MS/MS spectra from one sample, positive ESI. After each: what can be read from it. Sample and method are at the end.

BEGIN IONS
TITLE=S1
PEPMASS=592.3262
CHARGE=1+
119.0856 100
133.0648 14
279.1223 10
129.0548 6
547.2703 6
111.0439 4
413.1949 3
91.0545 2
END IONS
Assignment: Formula candidates: C35H46NO7+ (score 0.66, explains 100%). Assuming C35H46NO7+: main product ions: 547.2703 C33H39O7+, 279.1223 C15H19O5+, 133.0648 C9H9O+, 129.0548 C6H9O3+, 119.0856 C9H11+, 111.0439 C6H7O2+. tR 6.0 min.

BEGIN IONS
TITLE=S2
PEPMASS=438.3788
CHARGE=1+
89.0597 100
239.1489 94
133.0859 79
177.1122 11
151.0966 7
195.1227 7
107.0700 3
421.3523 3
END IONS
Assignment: C23H52NO6+; most likely C23H48O6 as [M+NH4]+. No structure assigned. Class: Organooxygen compounds. Confidence 0.89. tR 6.0 min.
Peak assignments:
- 239.1489 = C10H23O6+
- 195.1227 = C8H19O5+
- 151.0966 = C6H15O4+
Possible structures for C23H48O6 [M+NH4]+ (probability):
- 2-[2-[2-[2-(2-tridecoxyethoxy)ethoxy]ethoxy]ethoxy]ethanol, CCCCCCCCCCCCCOCCOCCOCCOCCOCCO 0.20
- CCCCCCCCCCCC(C)OCCOCCOCCOCCOCCO (in silico) 0.11
- other 0.69

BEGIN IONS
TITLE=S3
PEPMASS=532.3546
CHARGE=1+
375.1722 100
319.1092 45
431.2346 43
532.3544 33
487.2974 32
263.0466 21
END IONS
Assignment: Neutral losses: C2H7N to 487.2974. Formula candidates: C31H51NO4P+ (score 0.37, explains 100%). tR 6.0 min.

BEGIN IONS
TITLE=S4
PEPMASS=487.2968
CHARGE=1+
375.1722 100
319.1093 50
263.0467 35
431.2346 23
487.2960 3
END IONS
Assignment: Tentatively CC(C)(C)c1cc2c(c(C(C)(C)C)c1)OP(=O)(O)Oc1c(cc(C(C)(C)C)cc1C(C)(C)C)C2 (C29H43O4P, [M+H]+). Class: Organic phosphoric acids and derivatives. Confidence 0.54. tR 6.0 min.
Peak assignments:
- 487.2960 = C29H44O4P+ precursor
- 431.2346 = C25H36O4P+ (C4H8 lost)
- 375.1722 = C21H28O4P+
- 319.1093 = C17H20O4P+
- 263.0467 = C13H12O4P+
Possible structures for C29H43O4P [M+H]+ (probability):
- CC(C)(C)c1cc2c(c(C(C)(C)C)c1)OP(=O)(O)Oc1c(cc(C(C)(C)C)cc1C(C)(C)C)C2 0.54
- CC(C)(C)c1ccc2c(C(C)(C)C)c1Cc1c(C(C)(C)C)ccc(c1C(C)(C)C)OP(=O)(O)O2 0.04
- COP1(=O)Oc2c(cc(C(C)(C)C)cc2C(C)(C)C)-c2cc(C(C)(C)C)cc(C(C)(C)C)c2O1 0.04
- CC(C)(C)c1cc2c(c(C(C)(C)C)c1)Cc1c(cc(C(C)(C)C)cc1C(C)(C)C)OP(=O)(O)O2 0.04
- other 0.34

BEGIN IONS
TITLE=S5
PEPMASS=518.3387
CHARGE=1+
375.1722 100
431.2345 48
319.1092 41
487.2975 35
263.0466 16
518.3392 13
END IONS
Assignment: Neutral losses: CH5N to 487.2975. Formula candidates: C30H49NO4P+ (score 0.37, explains 100%). tR 6.0 min.

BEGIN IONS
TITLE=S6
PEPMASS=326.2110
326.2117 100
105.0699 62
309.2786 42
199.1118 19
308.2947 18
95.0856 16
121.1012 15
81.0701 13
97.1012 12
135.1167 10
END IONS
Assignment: Ion formula probably C21H28NO2+. Confidence 0.81. tR 6.1 min.
Peak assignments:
- 326.2117 = C21H28NO2+ precursor
- 199.1118 = C14H15O+
- 135.1167 = C10H15+
- 121.1012 = C9H13+
- 105.0699 = C8H9+
- 97.1012 = C7H13+
- 95.0856 = C7H11+
- 81.0701 = C6H9+

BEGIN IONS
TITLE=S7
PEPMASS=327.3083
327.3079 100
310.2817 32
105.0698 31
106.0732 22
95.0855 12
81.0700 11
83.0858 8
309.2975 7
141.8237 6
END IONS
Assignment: Composition C20H40NO2+; not identified further. The selected precursor is its M+1 isotope peak. tR 6.1 min.

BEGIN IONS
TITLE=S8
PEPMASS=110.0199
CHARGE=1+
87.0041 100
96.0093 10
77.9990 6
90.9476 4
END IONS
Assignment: Probably not a sample metabolite as such: magnesium adduct ion, MgC2H4N3O+. Confidence 0.92. tR 6.1 min.

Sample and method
Organism: Homo sapiens
Acquired on: Q Exactive
Clinical group: no disease reported
Material: tooth powder
Extract: methanol-water (1:1)
Method: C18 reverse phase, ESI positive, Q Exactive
Title: phase2 1000 teeth
Tags: Teeth, Stains
